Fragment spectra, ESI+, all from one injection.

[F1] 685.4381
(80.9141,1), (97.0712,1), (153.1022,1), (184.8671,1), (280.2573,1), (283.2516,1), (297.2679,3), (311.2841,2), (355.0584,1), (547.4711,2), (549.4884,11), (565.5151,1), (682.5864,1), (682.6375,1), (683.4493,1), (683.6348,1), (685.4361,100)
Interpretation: The ion is C42H63NaO4P+. This ion alone may not settle the call. Retention time: 7.0 min.

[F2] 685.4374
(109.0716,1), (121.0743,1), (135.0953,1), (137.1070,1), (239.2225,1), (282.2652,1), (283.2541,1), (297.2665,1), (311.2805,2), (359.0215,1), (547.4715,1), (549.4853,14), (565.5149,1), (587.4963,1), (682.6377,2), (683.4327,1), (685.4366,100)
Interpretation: The ion is C42H63NaO4P+. This ion alone may not settle the call. Retention time: 7.0 min.

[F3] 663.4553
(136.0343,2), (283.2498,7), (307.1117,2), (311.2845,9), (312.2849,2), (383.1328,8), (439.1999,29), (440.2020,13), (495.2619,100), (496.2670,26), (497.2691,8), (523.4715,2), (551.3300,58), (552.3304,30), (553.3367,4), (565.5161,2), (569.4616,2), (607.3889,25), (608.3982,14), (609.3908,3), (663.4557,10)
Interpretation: The ion is C42H64O4P+. A better scan would help confirm this. Retention time: 7.0 min.

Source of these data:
Species: Staphylococcus sp.
Mass spectrometer: impact HD
Sample metadata: extract: SPE HLB, 100% MeOH elution; setting: human skin isolate; medium: TSB; material: culture extract of skin isolate
Study: Human Skin Microbiome Isolates
